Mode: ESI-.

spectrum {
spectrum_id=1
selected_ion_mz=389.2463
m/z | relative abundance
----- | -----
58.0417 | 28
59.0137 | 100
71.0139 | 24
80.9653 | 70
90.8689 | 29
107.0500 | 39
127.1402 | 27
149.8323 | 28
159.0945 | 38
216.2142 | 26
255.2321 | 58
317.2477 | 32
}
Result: Low-mass fragments fit 107.0500 C7H7O-, 71.0139 C3H3O2-, 59.0137 C2H3O2-. Energy setting: 27.5.

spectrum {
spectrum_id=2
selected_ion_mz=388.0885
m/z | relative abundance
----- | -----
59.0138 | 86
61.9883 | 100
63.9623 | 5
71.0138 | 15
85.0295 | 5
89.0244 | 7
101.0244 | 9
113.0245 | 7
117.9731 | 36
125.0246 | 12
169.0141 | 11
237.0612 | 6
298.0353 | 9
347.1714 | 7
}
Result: Ion formula probably C15H18NO11-. Energy setting: 27.5.
Fragment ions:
298.0353: C15H8NO6-
237.0612: C8H13O8-
169.0141: C7H5O5-
125.0246: C6H5O3-
113.0245: C5H5O3-
101.0244: C4H5O3-
89.0244: C3H5O3-
85.0295: C4H5O2-
71.0138: C3H3O2-
59.0138: C2H3O2-

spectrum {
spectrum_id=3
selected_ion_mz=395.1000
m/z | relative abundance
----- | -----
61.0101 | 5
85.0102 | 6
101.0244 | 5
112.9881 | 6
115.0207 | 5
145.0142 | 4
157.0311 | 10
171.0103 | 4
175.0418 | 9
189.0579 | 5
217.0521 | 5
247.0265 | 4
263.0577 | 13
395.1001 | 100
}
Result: Precursor loses C5H8O4 to 263.0577. Low-mass fragments fit 101.0244 C4H5O3-. Energy setting: 27.5.

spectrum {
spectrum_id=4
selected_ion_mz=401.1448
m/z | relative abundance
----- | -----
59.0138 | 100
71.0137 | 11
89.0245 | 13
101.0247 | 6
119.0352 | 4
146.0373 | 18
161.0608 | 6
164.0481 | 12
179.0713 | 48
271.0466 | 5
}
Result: Tentatively coniferin, COc1cc(C=CCO)ccc1OC1OC(CO)C(O)C(O)C1O or a related isomer (C16H22O8, [M+CH3COO]-). Energy setting: 27.5.
Structure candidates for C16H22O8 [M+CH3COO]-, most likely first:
coniferin, COc1cc(C=CCO)ccc1OC1OC(CO)C(O)C(O)C1O (64%)
COc1ccc(C=CCO)cc1OC1OC(CO)C(O)C(O)C1O (3%)
something else (33%)
Fragment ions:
271.0466: C11H11O8-
179.0713: C10H11O3-
164.0481: C9H8O3-•
161.0608: C10H9O2-
146.0373: C9H6O2-•
119.0352: C4H7O4-
101.0247: C4H5O3-
89.0245: C3H5O3-
71.0137: C3H3O2-
59.0138: C2H3O2-

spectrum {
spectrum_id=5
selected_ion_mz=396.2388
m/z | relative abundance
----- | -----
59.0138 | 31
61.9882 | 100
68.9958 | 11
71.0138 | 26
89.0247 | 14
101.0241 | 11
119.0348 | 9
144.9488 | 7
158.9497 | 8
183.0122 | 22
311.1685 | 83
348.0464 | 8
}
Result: Ion formula probably C21H34NO6-. Energy setting: 27.5.
Fragment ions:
119.0348: C4H7O4-
101.0241: C4H5O3-
89.0247: C3H5O3-
71.0138: C3H3O2-
59.0138: C2H3O2-

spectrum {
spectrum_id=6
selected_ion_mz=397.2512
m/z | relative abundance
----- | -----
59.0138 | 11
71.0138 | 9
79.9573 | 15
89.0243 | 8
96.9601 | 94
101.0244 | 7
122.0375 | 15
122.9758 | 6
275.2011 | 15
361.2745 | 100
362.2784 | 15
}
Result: Ion formula probably C23H38ClO3-. Energy setting: 27.5.

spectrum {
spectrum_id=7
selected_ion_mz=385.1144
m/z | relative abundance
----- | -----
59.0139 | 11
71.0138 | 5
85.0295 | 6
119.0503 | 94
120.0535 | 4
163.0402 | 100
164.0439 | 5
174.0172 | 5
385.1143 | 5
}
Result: Tentatively O=C(O)C=Cc1ccccc1OC1OC(CO)C(O)C(O)C1O or a related isomer (C15H18O8, [M+CH3COO]-). Energy setting: 27.5.
Structure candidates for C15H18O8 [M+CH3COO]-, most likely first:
O=C(O)C=Cc1ccccc1OC1OC(CO)C(O)C(O)C1O (64%)
O=C(O)C=Cc1ccc(OC2OC(CO)C(O)C(O)C2O)cc1 (19%)
something else (17%)
Fragment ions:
385.1143: C17H21O10- precursor
163.0402: C9H7O3-
119.0503: C8H7O-
85.0295: C4H5O2-
71.0138: C3H3O2-
59.0139: C2H3O2-

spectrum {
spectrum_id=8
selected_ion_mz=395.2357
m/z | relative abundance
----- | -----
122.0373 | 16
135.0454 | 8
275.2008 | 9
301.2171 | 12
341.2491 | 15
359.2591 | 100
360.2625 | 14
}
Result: Likely formula C23H36O3 ([M+Cl]-, ion C23H36ClO3-). Energy setting: 27.5.
Fragment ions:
359.2591: C23H35O3-
341.2491: C23H33O2-
301.2171: C20H29O2-
135.0454: C8H7O2-
122.0373: C7H6O2-•

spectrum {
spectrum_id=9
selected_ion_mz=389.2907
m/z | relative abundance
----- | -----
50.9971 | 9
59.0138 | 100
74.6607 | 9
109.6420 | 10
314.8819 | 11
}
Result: Likely formula C21H42O6 ([M-H]-, ion C21H41O6-). Energy setting: 27.5.
Fragment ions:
59.0138: C2H3O2-

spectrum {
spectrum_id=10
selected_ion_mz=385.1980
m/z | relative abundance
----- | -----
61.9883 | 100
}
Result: Ion formula probably C18H29N2O7-. Energy setting: 27.5.

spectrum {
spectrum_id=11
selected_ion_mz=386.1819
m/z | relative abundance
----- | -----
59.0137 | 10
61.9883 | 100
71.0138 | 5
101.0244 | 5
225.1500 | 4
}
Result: Candidate ion formulas, none certain: C18H28NO8- 0.83. If C18H28NO8-: main product ions: 225.1500 C13H21O3-, 101.0244 C4H5O3-, 71.0138 C3H3O2-, 59.0137 C2H3O2-. Energy setting: 27.5.

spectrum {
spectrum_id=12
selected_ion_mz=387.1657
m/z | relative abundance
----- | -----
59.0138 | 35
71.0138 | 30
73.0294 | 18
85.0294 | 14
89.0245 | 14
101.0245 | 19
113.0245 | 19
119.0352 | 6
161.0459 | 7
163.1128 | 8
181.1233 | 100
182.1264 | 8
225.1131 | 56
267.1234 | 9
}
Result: Likely formula C18H28O9 ([M-H]-, ion C18H27O9-). Energy setting: 27.5.
Fragment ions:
267.1234: C14H19O5-
225.1131: C12H17O4-
181.1233: C11H17O2-
163.1128: C11H15O-
161.0459: C6H9O5-
119.0352: C4H7O4-
113.0245: C5H5O3-
101.0245: C4H5O3-
89.0245: C3H5O3-
85.0294: C4H5O2-
73.0294: C3H5O2-
71.0138: C3H3O2-
59.0138: C2H3O2-

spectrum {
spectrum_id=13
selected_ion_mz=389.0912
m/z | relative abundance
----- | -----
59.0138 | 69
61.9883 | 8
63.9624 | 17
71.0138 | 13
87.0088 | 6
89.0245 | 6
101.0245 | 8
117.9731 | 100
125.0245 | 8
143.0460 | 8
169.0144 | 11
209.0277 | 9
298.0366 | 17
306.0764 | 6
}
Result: Candidate ion formulas, none certain: C16H21O9S- 0.61. The first would be C16H22O9S as [M-H]-. If C16H21O9S-: fragment formulas: 209.0277 C10H9O3S-, 169.0144 C7H5O5-, 125.0245 C6H5O3-, 101.0245 C4H5O3-, 89.0245 C3H5O3-, 87.0088 C3H3O3-, 71.0138 C3H3O2-, 59.0138 C2H3O2-. Energy setting: 27.5.

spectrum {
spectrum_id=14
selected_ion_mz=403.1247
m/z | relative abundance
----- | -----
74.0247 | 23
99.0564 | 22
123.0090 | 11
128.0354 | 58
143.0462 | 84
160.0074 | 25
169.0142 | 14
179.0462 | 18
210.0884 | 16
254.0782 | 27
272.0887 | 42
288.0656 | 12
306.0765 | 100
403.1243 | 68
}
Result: Low-mass fragments fit 143.0462 C5H7N2O3-, 128.0354 C5H6NO3-, 99.0564 C4H7N2O-, 74.0247 C2H4NO2-. Possible markers: 74.0247 (glycinate). Energy setting: 27.5.

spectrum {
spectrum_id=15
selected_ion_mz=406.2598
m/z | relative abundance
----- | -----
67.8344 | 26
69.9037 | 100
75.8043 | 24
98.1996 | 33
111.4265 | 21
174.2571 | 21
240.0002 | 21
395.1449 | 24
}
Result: Ion formula probably C23H36NO5-. Some main peaks are unassigned, so the spectrum may be mixed. Energy setting: 27.5.

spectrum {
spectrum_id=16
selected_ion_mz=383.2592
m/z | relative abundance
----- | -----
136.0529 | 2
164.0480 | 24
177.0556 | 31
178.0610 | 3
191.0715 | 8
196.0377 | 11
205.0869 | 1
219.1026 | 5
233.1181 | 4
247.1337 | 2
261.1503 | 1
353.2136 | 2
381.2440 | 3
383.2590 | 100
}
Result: Ion formula probably C25H35O3-. Energy setting: 27.5.
Fragment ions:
383.2590: C25H35O3- precursor
353.2136: C23H29O3-
261.1503: C16H21O3-
247.1337: C15H19O3-
233.1181: C14H17O3-
219.1026: C13H15O3-
205.0869: C12H13O3-
191.0715: C11H11O3-
177.0556: C10H9O3-
164.0480: C9H8O3-•

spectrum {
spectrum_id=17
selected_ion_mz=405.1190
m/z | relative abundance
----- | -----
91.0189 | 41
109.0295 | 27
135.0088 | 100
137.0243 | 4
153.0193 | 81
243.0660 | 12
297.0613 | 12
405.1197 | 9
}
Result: Tentatively O=C(OCc1ccccc1)c1ccc(OC2OC(CO)C(O)C(O)C2O)cc1O or a related isomer (C20H22O9, [M-H]-). Energy setting: 27.5.
Structure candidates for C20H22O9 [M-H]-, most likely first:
O=C(OCc1ccccc1)c1c(O)cccc1OC1OC(CO)C(O)C(O)C1O (30%)
O=C(OCc1ccccc1)c1ccc(OC2OC(CO)C(O)C(O)C2O)cc1O (3%)
trichocarpin, O=C(OCc1ccccc1)c1cc(O)ccc1OC1OC(CO)C(O)C(O)C1O (3%)
something else (64%)
Fragment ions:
405.1197: C20H21O9- precursor
297.0613: C13H13O8-
243.0660: C14H11O4-
153.0193: C7H5O4-
137.0243: C7H5O3-
109.0295: C6H5O2-

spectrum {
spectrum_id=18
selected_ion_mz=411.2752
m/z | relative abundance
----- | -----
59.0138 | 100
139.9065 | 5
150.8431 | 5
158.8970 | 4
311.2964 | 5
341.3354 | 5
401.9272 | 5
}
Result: Likely formula C23H40O6 ([M-H]-, ion C23H39O6-). Energy setting: 27.5.
Fragment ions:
311.2964: C20H39O2-
59.0138: C2H3O2-

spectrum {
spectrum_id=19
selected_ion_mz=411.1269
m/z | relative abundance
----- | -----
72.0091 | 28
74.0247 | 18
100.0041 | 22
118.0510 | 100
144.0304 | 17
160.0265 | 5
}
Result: Likely N6-Threonylcarbamoyladenosine, CC(O)C(NC(=O)Nc1ncnc2c1ncn2C1OC(CO)C(O)C1O)C(=O)O (C15H20N6O8, [M-H]-). Likely class: Purine nucleosides. Energy setting: 27.5.
Structure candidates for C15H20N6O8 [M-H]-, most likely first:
N6-Threonylcarbamoyladenosine, CC(O)C(NC(=O)Nc1ncnc2c1ncn2C1OC(CO)C(O)C1O)C(=O)O (86%)
something else (14%)
Fragment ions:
144.0304: C5H6NO4-
118.0510: C4H8NO3-
100.0041: C3H2NO3-
74.0247: C2H4NO2- glycinate
72.0091: C2H2NO2-

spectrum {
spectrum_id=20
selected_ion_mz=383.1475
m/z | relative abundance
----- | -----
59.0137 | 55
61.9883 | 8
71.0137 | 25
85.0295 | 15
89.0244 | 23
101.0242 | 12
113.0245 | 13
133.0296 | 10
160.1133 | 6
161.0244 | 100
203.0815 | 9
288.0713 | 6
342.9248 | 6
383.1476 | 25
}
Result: Low-mass fragments fit 160.1133 C11H14N-, 113.0245 C5H5O3-, 101.0242 C4H5O3-, 89.0244 C3H5O3-, 85.0295 C4H5O2-, 71.0137 C3H3O2-, 59.0137 C2H3O2-. Possible markers: 89.0244 (lactate). Energy setting: 27.5.

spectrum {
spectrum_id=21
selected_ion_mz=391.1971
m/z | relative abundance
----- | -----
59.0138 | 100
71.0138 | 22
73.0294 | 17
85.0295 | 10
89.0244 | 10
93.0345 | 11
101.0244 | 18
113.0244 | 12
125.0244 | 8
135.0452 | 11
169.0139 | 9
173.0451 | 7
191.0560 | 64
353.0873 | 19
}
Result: Likely formula C18H32O9 ([M-H]-, ion C18H31O9-). Energy setting: 27.5.
Fragment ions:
191.0560: C7H11O6-
173.0451: C7H9O5-
169.0139: C7H5O5-
135.0452: C8H7O2-
125.0244: C6H5O3-
113.0244: C5H5O3-
101.0244: C4H5O3-
93.0345: C6H5O-
89.0244: C3H5O3-
85.0295: C4H5O2-
73.0294: C3H5O2-
71.0138: C3H3O2-
59.0138: C2H3O2-

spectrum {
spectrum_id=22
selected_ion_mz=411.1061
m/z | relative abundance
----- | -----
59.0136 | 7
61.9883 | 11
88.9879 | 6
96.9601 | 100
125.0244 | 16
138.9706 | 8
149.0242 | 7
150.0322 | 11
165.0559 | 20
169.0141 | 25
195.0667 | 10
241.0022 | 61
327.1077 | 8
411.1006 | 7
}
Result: Low-mass fragments fit 149.0242 C8H5O3-, 125.0244 C6H5O3-, 59.0136 C2H3O2-. Energy setting: 27.5.

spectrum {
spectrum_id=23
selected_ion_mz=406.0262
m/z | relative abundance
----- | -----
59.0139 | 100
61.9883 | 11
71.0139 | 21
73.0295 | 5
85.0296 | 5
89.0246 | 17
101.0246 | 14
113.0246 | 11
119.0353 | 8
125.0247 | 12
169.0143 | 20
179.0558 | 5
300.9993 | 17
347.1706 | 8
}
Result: Low-mass fragments fit 125.0247 C6H5O3-, 119.0353 C4H7O4-, 113.0246 C5H5O3-, 101.0246 C4H5O3-, 89.0246 C3H5O3-, 85.0296 C4H5O2-, 71.0139 C3H3O2-, 59.0139 C2H3O2-. Possible markers: 89.0246 (lactate). Energy setting: 27.5.

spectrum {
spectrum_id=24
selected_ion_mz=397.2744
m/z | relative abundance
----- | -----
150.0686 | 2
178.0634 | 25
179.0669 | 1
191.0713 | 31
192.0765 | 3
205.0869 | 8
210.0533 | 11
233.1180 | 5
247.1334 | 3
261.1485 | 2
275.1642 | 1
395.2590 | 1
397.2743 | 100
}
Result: Likely formula C26H38O3 ([M-H]-, ion C26H37O3-). Likely class: Prenol lipids. Energy setting: 27.5.
Fragment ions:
397.2743: C26H37O3- precursor
233.1180: C14H17O3-
205.0869: C12H13O3-
191.0713: C11H11O3-
178.0634: C10H10O3-•

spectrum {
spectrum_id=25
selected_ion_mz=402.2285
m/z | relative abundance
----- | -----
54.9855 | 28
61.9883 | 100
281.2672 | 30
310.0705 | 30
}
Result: Ion formula probably C23H32NO5-. Energy setting: 27.5.

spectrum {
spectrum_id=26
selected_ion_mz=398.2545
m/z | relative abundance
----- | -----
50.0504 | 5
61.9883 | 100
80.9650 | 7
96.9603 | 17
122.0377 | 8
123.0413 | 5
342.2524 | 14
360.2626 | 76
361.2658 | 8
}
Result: Ion formula probably C21H36NO6-. Energy setting: 27.5.

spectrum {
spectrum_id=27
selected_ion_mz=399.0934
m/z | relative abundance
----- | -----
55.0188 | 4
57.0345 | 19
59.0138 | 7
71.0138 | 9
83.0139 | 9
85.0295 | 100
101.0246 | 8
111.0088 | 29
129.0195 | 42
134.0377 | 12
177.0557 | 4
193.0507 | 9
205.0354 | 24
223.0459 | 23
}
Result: Tentatively COc1cc(C=CC(=O)OC(C(=O)O)C(O)C(OC)C(O)C(=O)O)ccc1O or a related isomer (C17H20O11, [M-H]-). Energy setting: 27.5.
Structure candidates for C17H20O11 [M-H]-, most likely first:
COc1cc(C=CC(=O)OC(C(=O)O)C(O)C(OC)C(O)C(=O)O)ccc1O (23%)
something else (77%)
Fragment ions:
223.0459: C7H11O8-
205.0354: C7H9O7-
193.0507: C10H9O4-
177.0557: C10H9O3-
134.0377: C8H6O2-•
129.0195: C5H5O4-
111.0088: C5H3O3-
101.0246: C4H5O3-
85.0295: C4H5O2-
83.0139: C4H3O2-
71.0138: C3H3O2-
59.0138: C2H3O2-
57.0345: C3H5O-
55.0188: C3H3O-

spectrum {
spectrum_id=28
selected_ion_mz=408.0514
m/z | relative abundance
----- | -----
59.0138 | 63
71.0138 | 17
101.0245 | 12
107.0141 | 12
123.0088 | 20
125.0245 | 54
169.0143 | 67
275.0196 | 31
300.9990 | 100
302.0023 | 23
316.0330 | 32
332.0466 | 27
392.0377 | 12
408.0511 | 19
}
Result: Low-mass fragments fit 125.0245 C6H5O3-, 101.0245 C4H5O3-, 71.0138 C3H3O2-, 59.0138 C2H3O2-. Energy setting: 27.5.

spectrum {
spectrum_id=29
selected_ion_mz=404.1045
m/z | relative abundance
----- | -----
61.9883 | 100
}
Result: Ion formula probably C12H22NO14-. Energy setting: 27.5.

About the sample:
Source given for the study: Toxicodendron succedaneum
Instrument: Q Exactive
Title: Reference metabolome of Toxicodendron succedaneum, several tissues, redundant spectra removed
